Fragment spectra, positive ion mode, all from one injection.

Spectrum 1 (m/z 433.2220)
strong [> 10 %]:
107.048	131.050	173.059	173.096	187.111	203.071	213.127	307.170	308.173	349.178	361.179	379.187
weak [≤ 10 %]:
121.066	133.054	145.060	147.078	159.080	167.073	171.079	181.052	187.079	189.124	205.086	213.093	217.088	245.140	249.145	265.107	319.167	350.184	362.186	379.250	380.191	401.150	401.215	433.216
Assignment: C24H33O7+; most likely C24H32O7 as [M+H]+. No structure assigned. Retention time: 3.8 min.

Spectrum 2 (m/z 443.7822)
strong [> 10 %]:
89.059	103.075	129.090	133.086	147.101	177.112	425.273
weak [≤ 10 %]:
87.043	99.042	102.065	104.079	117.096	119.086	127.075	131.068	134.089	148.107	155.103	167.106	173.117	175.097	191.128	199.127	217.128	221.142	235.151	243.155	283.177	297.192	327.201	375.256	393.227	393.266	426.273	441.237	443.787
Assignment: Low-mass fragments fit 173.117 C9H17O3+, 133.086 C6H13O3+, 89.059 C4H9O2+. Commonly read as 133.086 (polyethylene glycol unit), 89.059 (polyethylene glycol unit), though other structures fit. No formula scored well. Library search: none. Retention time: 3.7 min.

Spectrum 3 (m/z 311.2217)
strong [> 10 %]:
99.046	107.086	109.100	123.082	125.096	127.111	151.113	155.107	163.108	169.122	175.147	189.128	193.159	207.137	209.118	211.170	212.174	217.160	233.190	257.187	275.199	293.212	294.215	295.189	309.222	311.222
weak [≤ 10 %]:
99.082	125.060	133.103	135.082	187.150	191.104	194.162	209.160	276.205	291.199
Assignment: The ion is C18H31O4+. Retention time: 3.9 min.

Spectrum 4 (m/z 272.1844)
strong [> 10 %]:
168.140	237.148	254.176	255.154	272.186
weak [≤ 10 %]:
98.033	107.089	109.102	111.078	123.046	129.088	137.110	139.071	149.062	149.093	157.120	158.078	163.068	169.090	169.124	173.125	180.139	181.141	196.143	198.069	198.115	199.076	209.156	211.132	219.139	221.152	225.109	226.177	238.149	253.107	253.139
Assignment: Ion formula probably C14H26NO4+. This scan alone may not settle the call. Retention time: 3.6 min.

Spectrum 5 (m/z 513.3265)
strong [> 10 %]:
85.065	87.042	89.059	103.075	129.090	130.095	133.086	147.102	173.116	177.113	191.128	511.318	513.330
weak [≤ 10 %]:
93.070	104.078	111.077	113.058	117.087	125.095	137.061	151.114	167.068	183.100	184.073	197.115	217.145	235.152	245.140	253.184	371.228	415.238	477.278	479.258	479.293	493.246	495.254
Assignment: Ion formula probably C24H49O11+. Retention time: 3.9 min.
Candidates for C24H48O11 [M+H]+, with the chance of each: 14% C=CCOCCOCCOCCOCCOCCOCCOCCOCCOCCOCCOC; 8% COCCOCCOCCOCCOCCOCCOCCOCCOCCC(=O)OC(C)(C)C; 8% CCC(C)C(=O)OCCOCCOCCOCCOCCOCCOCCOCCOCCOC; 3% COCCOCCOCCOCCOCCOCCOCCOCCOCCOC1CCCCO1; 67% not listed
Peak assignments: 513.330: precursor; 371.228: C16H35O9+; 191.128: C9H19O4+; 177.113: C8H17O4+; 147.102: C7H15O3+; 133.086: C6H13O3+; 129.090: C7H13O2+; 103.075: C5H11O2+; 93.070: C7H9+; 89.059: C4H9O2+; 85.065: C5H9O+

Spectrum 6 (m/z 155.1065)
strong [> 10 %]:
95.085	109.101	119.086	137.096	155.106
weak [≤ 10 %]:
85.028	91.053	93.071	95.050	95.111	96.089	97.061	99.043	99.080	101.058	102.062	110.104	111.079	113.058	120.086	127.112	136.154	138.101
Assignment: C9H15O2+; most likely C9H14O2 as [M+H]+. No structure assigned. Retention time: 3.7 min.
Candidates for C9H14O2 [M+H]+, with the chance of each: 14% 5-pent-1-enyloxolan-2-one, CCCC=CC1CCC(=O)O1; 4% 5-(3-methylbut-1-enyl)oxolan-2-one, CC(C)C=CC1CCC(=O)O1; 82% not listed
Peak assignments: 155.106: precursor; 137.096: C9H13O+ (loss of H2O); 127.112: C8H15O+ (loss of CO); 119.086: C9H11+ (loss of 2 H2O); 109.101: C8H13+ (loss of CH2O2); 99.080: C6H11O+ (loss of C3H4O); 99.043: C5H7O2+ (loss of C4H8); 95.085: C7H11+ (loss of C2H4O2); 85.028: C4H5O2+ (loss of C5H10)

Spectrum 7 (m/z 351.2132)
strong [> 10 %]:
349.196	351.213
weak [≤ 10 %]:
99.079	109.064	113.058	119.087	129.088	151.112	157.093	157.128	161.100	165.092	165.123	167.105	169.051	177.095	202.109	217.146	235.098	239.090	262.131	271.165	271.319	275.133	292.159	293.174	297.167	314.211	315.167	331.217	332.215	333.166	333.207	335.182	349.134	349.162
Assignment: Ion formula probably C18H32NaO5+. Another ion of the same compound would help confirm this. Retention time: 3.6 min.

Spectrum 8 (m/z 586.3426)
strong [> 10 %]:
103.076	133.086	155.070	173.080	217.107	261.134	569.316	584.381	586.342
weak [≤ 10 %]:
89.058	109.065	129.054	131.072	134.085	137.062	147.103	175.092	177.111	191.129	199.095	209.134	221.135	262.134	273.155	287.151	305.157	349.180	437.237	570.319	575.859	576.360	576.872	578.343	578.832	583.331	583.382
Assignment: Ion formula probably C26H52NO13+. Retention time: 3.9 min.
Candidates, with the chance of each: 20% NCCOCCOCCOCCOCCOCCOCCOCCOCCOCCOC(=O)CCCCC(=O)O as [M+H]+; 4% C=COCCOCCOCCOCCOCCOCCOCCOCCOCCOC(=O)CCCCC(=O)O as [M+NH4]+; 76% not listed
Peak assignments: 586.342: precursor; 569.316: C26H49O13+ (loss of NH3); 437.237: C20H37O10+; 287.151: C17H21NO3+•; 261.134: C12H21O6+; 217.107: C10H17O5+; 177.111: C8H17O4+; 173.080: C8H13O4+; 155.070: C8H11O3+; 147.103: C10H13N+•; 133.086: C6H13O3+; 131.072: C9H9N+•; 129.054: C6H9O3+; 109.065: C7H9O+; 103.076: C5H11O2+

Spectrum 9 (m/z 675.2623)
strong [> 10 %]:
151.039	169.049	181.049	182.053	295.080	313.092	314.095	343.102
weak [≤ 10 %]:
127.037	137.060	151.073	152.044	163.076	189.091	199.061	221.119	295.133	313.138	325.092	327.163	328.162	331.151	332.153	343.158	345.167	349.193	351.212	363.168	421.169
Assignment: Tentatively COc1cc(CC(CO)C(CO)Cc2ccc(OC3OC(COC(=O)c4ccc(O)c(OC)c4)C(O)C(O)C3O)c(OC)c2)ccc1O or a related isomer (C34H42O14, [M+H]+). Class: Lignan glycosides. Retention time: 3.7 min.
Candidates for C34H42O14 [M+H]+, with the chance of each: 58% COc1cc(CC(CO)C(CO)Cc2ccc(OC3OC(COC(=O)c4ccc(O)c(OC)c4)C(O)C(O)C3O)c(OC)c2)ccc1O; 42% not listed
Peak assignments: 343.102: C15H19O9+; 327.163: C13H27O9+; 325.092: C15H17O8+; 313.092: C14H17O8+; 199.061: C9H11O5+; 181.049: C9H9O4+; 169.049: C8H9O4+; 163.076: C10H11O2+; 151.039: C8H7O3+; 137.060: C8H9O2+

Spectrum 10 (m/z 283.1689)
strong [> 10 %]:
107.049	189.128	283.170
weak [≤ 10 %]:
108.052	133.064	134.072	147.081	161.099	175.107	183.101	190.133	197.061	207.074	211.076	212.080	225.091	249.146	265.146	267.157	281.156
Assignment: C19H23O2+; most likely C19H22O2 as [M+H]+. No structure assigned. This scan alone may not settle the call. Retention time: 3.8 min.
Peak assignments: 283.170: precursor; 225.091: C15H13O2+ (loss of C4H10); 211.076: C14H11O2+ (loss of C5H12); 189.128: C13H17O+ (loss of C6H6O); 147.081: C10H11O+; 133.064: C9H9O+; 107.049: C7H7O+

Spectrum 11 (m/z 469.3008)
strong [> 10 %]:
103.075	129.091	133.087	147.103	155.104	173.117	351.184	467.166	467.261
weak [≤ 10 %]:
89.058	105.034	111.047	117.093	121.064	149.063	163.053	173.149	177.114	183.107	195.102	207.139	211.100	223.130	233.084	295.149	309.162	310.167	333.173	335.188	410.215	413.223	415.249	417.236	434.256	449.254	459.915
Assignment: Ion formula probably C22H45O10+. Some main peaks are unassigned, so the spectrum may be mixed. Retention time: 3.8 min.

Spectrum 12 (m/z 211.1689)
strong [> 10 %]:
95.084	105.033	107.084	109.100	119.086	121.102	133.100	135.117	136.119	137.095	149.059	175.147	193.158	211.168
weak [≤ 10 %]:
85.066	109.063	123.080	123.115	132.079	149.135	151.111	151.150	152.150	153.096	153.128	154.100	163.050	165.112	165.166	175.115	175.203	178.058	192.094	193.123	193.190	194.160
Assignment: C13H23O2+; most likely C13H22O2 as [M+H]+. No structure assigned. Retention time: 3.7 min.
Peak assignments: 211.168: precursor; 193.158: C13H21O+ (loss of H2O); 175.147: C13H19+ (loss of 2 H2O); 151.111: C10H15O+ (loss of C3H8O); 135.117: C10H15+ (loss of C3H8O2); 123.080: C8H11O+ (loss of C5H12O); 121.102: C9H13+ (loss of C4H10O2); 109.100: C8H13+

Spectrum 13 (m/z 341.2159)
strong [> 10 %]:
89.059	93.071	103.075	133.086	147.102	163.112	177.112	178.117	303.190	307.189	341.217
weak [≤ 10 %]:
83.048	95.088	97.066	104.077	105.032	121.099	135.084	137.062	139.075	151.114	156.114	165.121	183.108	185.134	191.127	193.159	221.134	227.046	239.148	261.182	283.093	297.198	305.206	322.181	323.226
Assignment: C15H33O8+; most likely C15H32O8 as [M+H]+. No structure assigned. Class: Organooxygen compounds. Retention time: 4.0 min.
Candidates for C15H32O8 [M+H]+, with the chance of each: 38% COCCOCCOCCOCCOCCOCCOCCO; 5% COCCOCC(COC)OCCOCC(COC)OCCO; 5% COCCOCCOCCOCOCCOCCOCCOC; 52% not listed
Peak assignments: 341.217: precursor; 239.148: C10H23O6+; 193.159: C13H21O+; 191.127: C9H19O4+; 177.112: C8H17O4+; 163.112: C11H15O+; 147.102: C7H15O3+; 139.075: C8H11O2+; 133.086: C6H13O3+; 103.075: C5H11O2+; 89.059: C4H9O2+; 83.048: C5H7O+

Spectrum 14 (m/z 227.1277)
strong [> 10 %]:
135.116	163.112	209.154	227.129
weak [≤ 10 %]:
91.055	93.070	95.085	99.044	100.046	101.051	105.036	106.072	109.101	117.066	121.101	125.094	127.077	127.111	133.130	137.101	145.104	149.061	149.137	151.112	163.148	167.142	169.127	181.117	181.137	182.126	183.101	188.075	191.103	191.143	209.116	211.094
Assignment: The ion is C12H19O4+. This scan alone may not settle the call. Retention time: 3.8 min.

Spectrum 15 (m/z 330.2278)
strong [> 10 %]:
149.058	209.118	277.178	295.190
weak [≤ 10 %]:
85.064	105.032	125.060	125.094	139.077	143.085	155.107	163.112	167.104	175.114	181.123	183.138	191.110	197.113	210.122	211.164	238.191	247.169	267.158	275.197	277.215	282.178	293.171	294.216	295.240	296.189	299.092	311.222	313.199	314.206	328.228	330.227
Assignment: Ion formula probably C17H32NO5+. This scan alone may not settle the call. Retention time: 4.0 min.

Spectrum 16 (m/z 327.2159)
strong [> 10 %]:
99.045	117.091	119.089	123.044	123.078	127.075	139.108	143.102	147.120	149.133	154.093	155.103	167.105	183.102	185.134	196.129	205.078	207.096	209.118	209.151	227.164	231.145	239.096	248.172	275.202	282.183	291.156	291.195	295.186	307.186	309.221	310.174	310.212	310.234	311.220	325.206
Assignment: Ion formula probably C18H31O5+. This scan alone may not settle the call. Some main peaks are unassigned, so the spectrum may be mixed. Retention time: 3.9 min.

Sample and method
Species named by the depositors: Homo sapiens
MS platform: maXis
Study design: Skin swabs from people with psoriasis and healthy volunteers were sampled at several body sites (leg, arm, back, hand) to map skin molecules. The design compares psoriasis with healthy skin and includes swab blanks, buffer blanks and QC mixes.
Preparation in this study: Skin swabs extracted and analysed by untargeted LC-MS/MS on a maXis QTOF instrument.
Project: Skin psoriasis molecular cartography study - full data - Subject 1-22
